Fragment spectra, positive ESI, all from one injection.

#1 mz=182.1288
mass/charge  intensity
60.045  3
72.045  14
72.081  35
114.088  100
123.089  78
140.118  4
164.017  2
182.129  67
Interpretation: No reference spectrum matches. Formula: undetermined. Fragments with one fitting formula: 72.081 C4H10N+, 72.045 C3H6NO+. Eluted at 498 s.

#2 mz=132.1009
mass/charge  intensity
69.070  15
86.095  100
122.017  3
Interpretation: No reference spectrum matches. Formula: undetermined. Losses from the precursor: CH2O2 to 86.095. Fragments with one fitting formula: 69.070 C5H9+. Eluted at 496 s.

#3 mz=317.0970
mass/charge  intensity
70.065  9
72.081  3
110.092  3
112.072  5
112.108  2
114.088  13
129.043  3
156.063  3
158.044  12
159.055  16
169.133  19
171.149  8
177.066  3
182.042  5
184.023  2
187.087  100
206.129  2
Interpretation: Ion formula C11H14N6NaO4+; adduct and structure open. Another ion of the same compound would help confirm this. Eluted at 491 s.

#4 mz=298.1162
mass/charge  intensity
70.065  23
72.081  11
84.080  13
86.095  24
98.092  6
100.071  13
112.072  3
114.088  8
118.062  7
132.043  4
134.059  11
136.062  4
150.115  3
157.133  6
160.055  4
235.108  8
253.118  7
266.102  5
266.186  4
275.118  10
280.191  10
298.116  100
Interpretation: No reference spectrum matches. Formula: undetermined. Losses from the precursor: C6H10O5 to 136.062. Fragments with one fitting formula: 157.133 C8H17N2O+, 134.059 C8H8NO+, 132.043 C8H6NO+, 72.081 C4H10N+, 70.065 C4H8N+. Eluted at 494 s.

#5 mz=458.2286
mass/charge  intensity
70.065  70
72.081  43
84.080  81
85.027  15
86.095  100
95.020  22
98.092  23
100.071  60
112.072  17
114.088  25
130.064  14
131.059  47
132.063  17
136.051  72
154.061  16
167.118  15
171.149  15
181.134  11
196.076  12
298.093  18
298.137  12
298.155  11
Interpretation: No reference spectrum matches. Formula: undetermined. Fragments with one fitting formula: 131.059 C8H7N2+, 130.064 C9H8N+, 72.081 C4H10N+, 70.065 C4H8N+. Eluted at 494 s.

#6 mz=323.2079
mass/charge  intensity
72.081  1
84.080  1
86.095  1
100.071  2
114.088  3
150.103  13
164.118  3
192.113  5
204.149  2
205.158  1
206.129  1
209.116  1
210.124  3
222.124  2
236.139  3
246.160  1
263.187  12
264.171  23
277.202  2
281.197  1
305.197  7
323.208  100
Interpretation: C16H27N4O3+; most likely C16H26N4O3 as [M+H]+. No structure assigned. Eluted at 492 s.
Peaks: 72.081: C4H10N+; 84.080: C5H10N+; 86.095: C5H12N+; 150.103: C8H12N3+; 164.118: C9H14N3+; 192.113: C10H14N3O+; 204.149: C12H18N3+; 206.129: C11H16N3O+; 209.116: C12H17O3+; 210.124: C10H16N3O2+; 222.124: C11H16N3O2+; 236.139: C12H18N3O2+; 246.160: C14H20N3O+; 263.187: C14H23N4O+; 264.171: C14H22N3O2+; 277.202: C15H25N4O+; 281.197: C14H25N4O2+; 305.197: C16H25N4O2+; 323.208: C16H27N4O3+ precursor

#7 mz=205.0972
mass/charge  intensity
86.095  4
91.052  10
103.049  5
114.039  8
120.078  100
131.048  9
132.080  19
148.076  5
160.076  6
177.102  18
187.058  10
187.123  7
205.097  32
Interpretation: Tentative composition C11H13N2O2+. This spectrum alone may not be enough to confirm it. Much of the strong signal is not assigned to this ion. Eluted at 486 s.

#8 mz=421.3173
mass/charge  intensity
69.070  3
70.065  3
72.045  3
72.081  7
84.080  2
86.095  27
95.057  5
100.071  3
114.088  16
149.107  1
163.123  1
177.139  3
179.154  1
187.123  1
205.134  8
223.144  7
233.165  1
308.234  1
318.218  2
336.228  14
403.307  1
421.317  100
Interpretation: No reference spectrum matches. Formula: undetermined. Fragments with one fitting formula: 72.081 C4H10N+, 72.045 C3H6NO+, 70.065 C4H8N+, 69.070 C5H9+. Eluted at 491 s.

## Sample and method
Source: Caenorhabditis elegans
Acquired on: Q Exactive HF
Method: positive ion mode
Genotype: cest-33 mutant
Material: spent medium (exo-metabolome)
Dataset: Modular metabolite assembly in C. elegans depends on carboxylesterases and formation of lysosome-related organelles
